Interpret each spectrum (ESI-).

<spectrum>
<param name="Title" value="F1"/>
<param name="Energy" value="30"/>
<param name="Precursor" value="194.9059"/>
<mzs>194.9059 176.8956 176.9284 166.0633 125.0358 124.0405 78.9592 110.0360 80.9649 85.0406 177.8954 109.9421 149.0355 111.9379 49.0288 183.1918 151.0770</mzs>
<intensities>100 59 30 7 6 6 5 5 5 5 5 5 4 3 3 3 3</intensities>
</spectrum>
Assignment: Likely inorganic or metal-containing ion. (p = 0.80). Observed at 593 s.

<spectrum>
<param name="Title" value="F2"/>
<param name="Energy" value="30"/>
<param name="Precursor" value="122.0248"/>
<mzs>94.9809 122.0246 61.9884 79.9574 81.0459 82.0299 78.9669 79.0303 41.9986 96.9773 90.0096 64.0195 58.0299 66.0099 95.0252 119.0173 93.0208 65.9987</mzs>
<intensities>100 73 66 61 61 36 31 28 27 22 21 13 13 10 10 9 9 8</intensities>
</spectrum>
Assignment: Tentative composition C6H4NO2-. The spectrum may be mixed. Observed at 593 s.

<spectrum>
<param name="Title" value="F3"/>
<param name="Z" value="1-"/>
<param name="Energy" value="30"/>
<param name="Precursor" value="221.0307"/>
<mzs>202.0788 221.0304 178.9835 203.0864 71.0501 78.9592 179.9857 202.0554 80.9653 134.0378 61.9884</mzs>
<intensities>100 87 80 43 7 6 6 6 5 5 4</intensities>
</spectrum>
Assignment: Losses from the precursor: C3H6 to 178.9835. Observed at 593 s.

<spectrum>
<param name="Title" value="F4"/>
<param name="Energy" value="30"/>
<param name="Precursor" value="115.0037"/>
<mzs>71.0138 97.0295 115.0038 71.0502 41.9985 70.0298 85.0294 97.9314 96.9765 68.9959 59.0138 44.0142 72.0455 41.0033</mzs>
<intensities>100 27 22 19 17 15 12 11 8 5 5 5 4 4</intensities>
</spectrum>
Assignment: The ion is C4H3O4-. The spectrum may be mixed. Observed at 593 s.

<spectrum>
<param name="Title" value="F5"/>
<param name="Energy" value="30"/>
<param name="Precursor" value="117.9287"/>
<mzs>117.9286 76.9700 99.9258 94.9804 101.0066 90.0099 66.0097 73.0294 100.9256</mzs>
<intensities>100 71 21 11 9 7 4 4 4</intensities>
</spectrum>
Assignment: Likely inorganic or metal-containing ion. (p = 0.80). Observed at 593 s.

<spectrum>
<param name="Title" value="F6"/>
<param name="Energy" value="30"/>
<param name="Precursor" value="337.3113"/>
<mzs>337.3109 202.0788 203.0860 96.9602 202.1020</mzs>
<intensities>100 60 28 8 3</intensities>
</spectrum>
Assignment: The ion is C22H41O2-. The spectrum may be mixed. Observed at 594 s.

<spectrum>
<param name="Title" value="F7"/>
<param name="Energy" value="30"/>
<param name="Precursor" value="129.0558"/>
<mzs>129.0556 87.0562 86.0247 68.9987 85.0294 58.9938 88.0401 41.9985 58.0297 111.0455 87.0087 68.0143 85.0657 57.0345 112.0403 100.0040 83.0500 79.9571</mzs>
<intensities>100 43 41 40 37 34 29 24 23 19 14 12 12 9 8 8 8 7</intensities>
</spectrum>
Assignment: The ion is C6H9O3-. Observed at 594 s.

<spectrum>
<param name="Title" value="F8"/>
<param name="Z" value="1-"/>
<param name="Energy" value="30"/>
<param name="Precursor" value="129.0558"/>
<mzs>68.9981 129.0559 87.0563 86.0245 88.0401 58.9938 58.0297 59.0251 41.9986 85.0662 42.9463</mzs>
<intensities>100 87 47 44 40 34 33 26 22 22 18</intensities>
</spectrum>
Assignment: The ion is C6H9O3-. Some main peaks are unassigned, so the spectrum may be mixed. The spectrum may be mixed. Observed at 594 s.

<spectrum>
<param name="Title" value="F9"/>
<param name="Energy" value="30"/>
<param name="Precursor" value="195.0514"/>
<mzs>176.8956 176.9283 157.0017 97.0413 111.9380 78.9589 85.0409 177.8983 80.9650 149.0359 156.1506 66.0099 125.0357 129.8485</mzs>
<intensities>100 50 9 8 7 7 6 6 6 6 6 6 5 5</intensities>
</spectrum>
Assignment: Tentative composition C6H11O7-. Observed at 595 s.

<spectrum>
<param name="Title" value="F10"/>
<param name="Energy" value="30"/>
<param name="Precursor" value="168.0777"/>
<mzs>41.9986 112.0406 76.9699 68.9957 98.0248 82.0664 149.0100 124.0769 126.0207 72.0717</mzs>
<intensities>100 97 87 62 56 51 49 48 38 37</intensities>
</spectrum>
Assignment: C7H10N3O2-; most likely C7H11N3O2 as [M-H]-. No structure assigned. The spectrum may be mixed. Observed at 595 s.

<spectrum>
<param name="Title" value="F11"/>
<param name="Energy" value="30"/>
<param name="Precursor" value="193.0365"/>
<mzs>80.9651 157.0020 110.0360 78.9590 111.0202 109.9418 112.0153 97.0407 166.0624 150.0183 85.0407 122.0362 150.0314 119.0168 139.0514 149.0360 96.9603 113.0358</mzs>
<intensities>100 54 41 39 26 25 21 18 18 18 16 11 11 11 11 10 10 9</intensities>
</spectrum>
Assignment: Low-mass fragments fit 122.0362 C5H4N3O-, 113.0358 C4H5N2O2-, 111.0202 C4H3N2O2-, 110.0360 C4H4N3O-, 97.0407 C4H5N2O-, 85.0407 C3H5N2O-. The spectrum may be mixed. Observed at 595 s.

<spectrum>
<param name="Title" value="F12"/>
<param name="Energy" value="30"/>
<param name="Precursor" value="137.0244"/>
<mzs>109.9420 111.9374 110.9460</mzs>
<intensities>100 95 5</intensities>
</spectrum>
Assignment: C7H5O3-; most likely C7H6O3 as [M-H]-. No structure assigned. Some main peaks are unassigned, so the spectrum may be mixed. Observed at 595 s.

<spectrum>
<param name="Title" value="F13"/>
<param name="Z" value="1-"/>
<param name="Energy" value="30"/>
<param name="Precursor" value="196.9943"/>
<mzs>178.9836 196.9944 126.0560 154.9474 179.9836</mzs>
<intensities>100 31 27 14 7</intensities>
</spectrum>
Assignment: Losses from the precursor: H2O to 178.9836, C3H6 to 154.9474. Tentative formulas, best first: C5H9O4S2- (12% of fragment height). Observed at 596 s.

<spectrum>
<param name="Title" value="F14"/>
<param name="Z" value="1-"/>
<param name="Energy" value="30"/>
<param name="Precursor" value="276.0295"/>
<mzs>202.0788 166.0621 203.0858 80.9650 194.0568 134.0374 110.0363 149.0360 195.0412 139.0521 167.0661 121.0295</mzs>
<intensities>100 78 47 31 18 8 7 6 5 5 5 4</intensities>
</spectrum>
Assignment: Tentative composition C8H10N3O6S-. Some main peaks are unassigned, so the spectrum may be mixed. Observed at 596 s.

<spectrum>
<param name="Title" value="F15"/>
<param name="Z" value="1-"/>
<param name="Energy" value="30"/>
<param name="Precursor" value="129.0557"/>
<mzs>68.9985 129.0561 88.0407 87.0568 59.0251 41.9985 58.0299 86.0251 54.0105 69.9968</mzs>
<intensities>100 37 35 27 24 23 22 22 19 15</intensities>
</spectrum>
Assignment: The ion is C6H9O3-. Observed at 596 s.

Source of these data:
MS platform: Thermo Orbitrap Exploris 120
Run details: run type: pooled QC; material: Tumor cells; chromatography: HILIC; ACQUITY UPLC BEH Amide (150 x 2.1 mm, 1.7 μm)
Study: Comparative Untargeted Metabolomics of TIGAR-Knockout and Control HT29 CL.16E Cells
